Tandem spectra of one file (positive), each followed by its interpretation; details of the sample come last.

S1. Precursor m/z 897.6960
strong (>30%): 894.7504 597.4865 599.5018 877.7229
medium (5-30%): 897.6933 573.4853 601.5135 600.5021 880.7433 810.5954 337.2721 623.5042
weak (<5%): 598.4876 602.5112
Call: Ion formula probably C57H94NaO6+. Likely class: Glycerolipids. Confidence 0.59. RT 9.9 min.
Fragment ions: 897.6933: C57H94NaO6+ precursor; 601.5135: C37H70NaO4+

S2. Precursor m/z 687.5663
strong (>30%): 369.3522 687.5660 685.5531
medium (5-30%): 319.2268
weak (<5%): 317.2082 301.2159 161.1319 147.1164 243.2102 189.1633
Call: Formula candidates: C42H75N2O5+, score 0.15. RT 9.5 min.

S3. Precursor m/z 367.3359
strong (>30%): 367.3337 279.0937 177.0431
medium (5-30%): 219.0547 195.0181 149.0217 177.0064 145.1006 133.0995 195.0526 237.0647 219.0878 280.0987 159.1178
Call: Ion formula probably C27H43+. A better scan would help confirm this. Much of the strong signal is not assigned to this ion. RT 9.8 min.

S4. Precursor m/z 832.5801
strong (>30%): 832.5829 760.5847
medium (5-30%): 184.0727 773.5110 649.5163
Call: Likely the lipid PC 38:4 (C46H84NO8P, [M+Na]+). Confidence 0.86. RT 9.7 min.
Fragment ions: 832.5829: C46H84NNaO8P+ precursor; 773.5110: C43H75NaO8P+ loss of C3H9N

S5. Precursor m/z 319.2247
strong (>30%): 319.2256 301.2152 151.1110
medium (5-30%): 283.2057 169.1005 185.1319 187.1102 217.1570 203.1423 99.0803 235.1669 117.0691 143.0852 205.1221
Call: Ion formula probably C20H31O3+. Confidence 0.57. RT 9.5 min.
Fragment ions: 319.2256: C20H31O3+ precursor; 301.2152: C20H29O2+ loss of H2O; 283.2057: C20H27O+ loss of 2 H2O; 205.1221: C13H17O2+; 203.1423: C14H19O+; 185.1319: C14H17+; 169.1005: C13H13+; 151.1110: C10H15O+; 143.0852: C11H11+; 117.0691: C9H9+; 99.0803: C6H11O+

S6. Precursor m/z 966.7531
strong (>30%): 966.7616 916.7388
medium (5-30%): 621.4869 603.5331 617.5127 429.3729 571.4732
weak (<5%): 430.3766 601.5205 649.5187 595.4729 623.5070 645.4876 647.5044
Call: Ion formula probably C63H100NO6+. Likely class: Glycerolipids. Confidence 0.75. RT 9.8 min.
Fragment ions: 966.7616: C63H100NO6+ precursor; 916.7388: C59H98NO6+ loss of C4H2; 649.5187: C43H69O4+; 647.5044: C43H67O4+; 645.4876: C43H65O4+; 621.4869: C41H65O4+; 617.5127: C39H69O5+; 603.5331: C39H71O4+; 601.5205: C39H69O4+; 595.4729: C39H63O4+; 571.4732: C37H63O4+; 429.3729: C29H49O2+

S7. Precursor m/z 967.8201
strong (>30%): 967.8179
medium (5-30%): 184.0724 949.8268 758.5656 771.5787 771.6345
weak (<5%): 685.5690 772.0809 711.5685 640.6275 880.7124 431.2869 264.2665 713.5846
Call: Ion formula probably C57H112N2O7P+. RT 9.3 min.

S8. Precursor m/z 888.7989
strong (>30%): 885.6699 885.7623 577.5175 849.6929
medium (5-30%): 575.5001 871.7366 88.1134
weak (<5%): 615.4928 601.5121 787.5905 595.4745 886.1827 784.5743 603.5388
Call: The ion is C56H106NO6+. Much of the strong signal is not assigned to this ion. RT 10.0 min.

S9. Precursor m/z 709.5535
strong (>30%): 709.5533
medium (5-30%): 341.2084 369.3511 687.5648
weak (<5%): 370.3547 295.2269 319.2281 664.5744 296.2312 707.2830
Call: Tentatively the lipid CE 20:5;O (C47H74O3, [M+Na]+). This ion alone may not settle the call. Confidence 0.64. RT 9.5 min.
Fragment ions: 709.5533: C47H74NaO3+ precursor; 341.2084: C20H30NaO3+; 319.2281: C20H31O3+; 295.2269: C18H31O3+

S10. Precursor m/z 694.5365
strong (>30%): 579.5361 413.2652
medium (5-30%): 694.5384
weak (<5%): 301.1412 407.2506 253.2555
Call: The ion is C37H77NO8P+. RT 9.7 min.

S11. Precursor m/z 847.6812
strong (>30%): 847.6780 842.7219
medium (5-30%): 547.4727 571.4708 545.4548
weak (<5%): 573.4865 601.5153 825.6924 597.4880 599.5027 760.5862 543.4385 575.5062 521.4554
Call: Ion formula probably C53H92NaO6+. RT 9.8 min.

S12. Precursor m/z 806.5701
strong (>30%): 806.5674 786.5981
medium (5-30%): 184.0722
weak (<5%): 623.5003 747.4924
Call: Ion formula probably C46H81NO8P+. A better scan would help confirm this. RT 9.6 min.

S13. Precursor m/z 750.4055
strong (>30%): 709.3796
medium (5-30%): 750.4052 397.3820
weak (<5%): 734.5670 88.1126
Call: Formula candidates: C39H60NO13+, score 0.10. RT 9.1 min.

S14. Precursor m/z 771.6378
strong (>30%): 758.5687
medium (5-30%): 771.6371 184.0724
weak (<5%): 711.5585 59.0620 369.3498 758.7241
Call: Ion formula probably C44H88N2O6P+. Much of the strong signal is not assigned to this ion. RT 9.2 min.

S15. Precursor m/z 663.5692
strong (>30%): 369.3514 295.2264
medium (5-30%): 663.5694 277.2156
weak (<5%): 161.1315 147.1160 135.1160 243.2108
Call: C45H75O3+; most likely C45H74O3 as [M+H]+. No structure assigned. Likely class: Steroids and steroid derivatives. Confidence 1.00. RT 9.5 min.
Chance of each structure for C45H74O3 [M+H]+: CCCCCc1oc(CCCCCCC(=O)OC2CCC3(C)C(=CCC4C3CCC3(C)C(C(C)CCCC(C)C)CCC43)C2)c(C)c1C 0.14; none of these 0.86
Fragment ions: 663.5694: C45H75O3+ precursor; 369.3514: C27H45+; 295.2264: C18H31O3+; 277.2156: C18H29O2+

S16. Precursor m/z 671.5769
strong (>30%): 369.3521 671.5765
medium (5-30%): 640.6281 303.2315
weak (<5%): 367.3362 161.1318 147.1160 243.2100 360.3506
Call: Likely the lipid CE 20:5 (C47H74O2, [M+H]+). Confidence 0.75. RT 9.3 min.
Fragment ions: 671.5765: C47H75O2+ precursor; 369.3521: C27H45+; 367.3362: C27H43+; 303.2315: C20H31O2+

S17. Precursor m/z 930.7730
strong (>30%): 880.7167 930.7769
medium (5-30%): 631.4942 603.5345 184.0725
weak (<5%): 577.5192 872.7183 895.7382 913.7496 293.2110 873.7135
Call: Ion formula probably C57H104NO8+. RT 9.1 min.
Fragment ions: 930.7769: C57H104NO8+ precursor; 880.7167: C56H96O7+•; 631.4942: C39H67O6+; 603.5345: C39H71O4+; 577.5192: C37H69O4+

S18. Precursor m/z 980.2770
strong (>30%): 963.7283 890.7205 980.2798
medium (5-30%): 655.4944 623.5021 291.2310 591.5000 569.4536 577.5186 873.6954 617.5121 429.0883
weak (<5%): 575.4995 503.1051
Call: Likely siloxane background ion. A better scan would help confirm this. Confidence 0.93. RT 9.7 min.

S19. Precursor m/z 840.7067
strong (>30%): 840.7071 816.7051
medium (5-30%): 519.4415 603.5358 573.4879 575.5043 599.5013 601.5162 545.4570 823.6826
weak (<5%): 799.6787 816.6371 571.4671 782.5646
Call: Ion formula probably C53H94NO6+. Likely class: Glycerolipids. Confidence 0.89. RT 9.8 min.
Fragment ions: 840.7071: C53H94NO6+ precursor; 823.6826: C53H91O6+ loss of NH3; 799.6787: C51H91O6+ loss of C2H3N; 603.5358: C39H71O4+; 601.5162: C39H69O4+; 599.5013: C39H67O4+; 575.5043: C37H67O4+; 573.4879: C37H65O4+; 545.4570: C35H61O4+; 519.4415: C33H59O4+

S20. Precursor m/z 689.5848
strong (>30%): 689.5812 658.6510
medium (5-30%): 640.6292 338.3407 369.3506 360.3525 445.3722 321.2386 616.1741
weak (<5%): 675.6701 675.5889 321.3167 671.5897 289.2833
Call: Likely inorganic or metal-containing ion. Confidence 0.80. RT 9.9 min.

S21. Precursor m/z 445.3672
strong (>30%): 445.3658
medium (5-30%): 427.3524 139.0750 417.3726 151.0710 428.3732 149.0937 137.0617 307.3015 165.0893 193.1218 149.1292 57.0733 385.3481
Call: Ion formula probably C29H49O3+. RT 9.1 min.

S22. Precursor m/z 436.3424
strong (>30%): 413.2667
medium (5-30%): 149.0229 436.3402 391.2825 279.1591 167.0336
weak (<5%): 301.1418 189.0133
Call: The ion is C26H46NO4+. A better scan would help confirm this. Much of the strong signal is not assigned to this ion. RT 9.9 min.

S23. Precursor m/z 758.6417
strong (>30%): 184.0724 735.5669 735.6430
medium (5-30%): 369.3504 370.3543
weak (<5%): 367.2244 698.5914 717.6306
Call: Tentatively the lipid CerP 44:1;O2 (C44H88NO6P, [M+H]+). Confidence 0.70. RT 9.2 min.
Fragment ions: 369.3504: C27H45+; 184.0724: C5H15NO4P+

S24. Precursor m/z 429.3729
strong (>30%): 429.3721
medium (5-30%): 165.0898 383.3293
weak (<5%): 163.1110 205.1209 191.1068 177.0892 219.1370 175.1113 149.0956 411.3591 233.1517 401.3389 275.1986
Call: The ion is C29H49O2+. Likely class: Prenol lipids. A better scan would help confirm this. Confidence 0.97. RT 9.8 min.
Fragment ions: 429.3721: C29H49O2+ precursor; 411.3591: C29H47O+ loss of H2O; 401.3389: C27H45O2+ loss of C2H4; 383.3293: C27H43O+ loss of C2H6O; 275.1986: C18H27O2+; 219.1370: C14H19O2+; 205.1209: C13H17O2+; 191.1068: C12H15O2+; 175.1113: C12H15O+; 165.0898: C10H13O2+; 163.1110: C11H15O+; 149.0956: C10H13O+

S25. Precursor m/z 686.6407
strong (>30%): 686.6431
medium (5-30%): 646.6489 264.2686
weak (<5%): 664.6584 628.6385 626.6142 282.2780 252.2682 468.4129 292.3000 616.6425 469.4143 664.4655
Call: Likely the lipid Cer 43:1;O2 (C43H85NO3, [M+Na]+). This ion alone may not settle the call. Confidence 0.84. RT 9.1 min.
Fragment ions: 686.6431: C43H85NNaO3+ precursor; 282.2780: C18H36NO+; 264.2686: C18H34N+; 252.2682: C17H34N+

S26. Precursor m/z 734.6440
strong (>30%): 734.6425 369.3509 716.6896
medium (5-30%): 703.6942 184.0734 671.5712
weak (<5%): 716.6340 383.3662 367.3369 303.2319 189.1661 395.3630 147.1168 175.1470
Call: C49H84NO3+; most likely C49H80O3 as [M+NH4]+. No structure assigned. RT 9.3 min.

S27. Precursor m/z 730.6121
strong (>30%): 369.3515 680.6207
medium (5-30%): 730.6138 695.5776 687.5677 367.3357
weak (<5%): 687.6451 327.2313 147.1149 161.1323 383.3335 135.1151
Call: Likely the lipid CE 22:6;O (C49H76O3, [M+NH4]+). Confidence 0.82. RT 9.2 min.
Fragment ions: 730.6138: C49H80NO3+ precursor; 695.5776: C49H75O2+ loss of H2O + NH3; 687.5677: C47H75O3+ loss of C2H5N; 369.3515: C27H45+; 367.3357: C27H43+

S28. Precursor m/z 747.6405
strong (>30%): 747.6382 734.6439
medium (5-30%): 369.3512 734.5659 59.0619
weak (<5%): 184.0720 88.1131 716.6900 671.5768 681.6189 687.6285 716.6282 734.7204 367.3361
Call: The ion is C49H83N2O3+. This ion alone may not settle the call. RT 9.3 min.

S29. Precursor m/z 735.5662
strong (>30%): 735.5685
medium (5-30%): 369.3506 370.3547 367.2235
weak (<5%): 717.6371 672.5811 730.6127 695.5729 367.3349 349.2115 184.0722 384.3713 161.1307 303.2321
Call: Tentatively the lipid CE 22:6;O (C49H76O3, [M+Na]+). Confidence 0.60. RT 9.2 min.
Fragment ions: 735.5685: C49H76NaO3+ precursor; 367.2235: C22H32NaO3+; 349.2115: C22H30NaO2+

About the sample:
Organism: Mus musculus
Material: plasma
Time: 10 months
Treatment: maternal control diet, no BPA
Study: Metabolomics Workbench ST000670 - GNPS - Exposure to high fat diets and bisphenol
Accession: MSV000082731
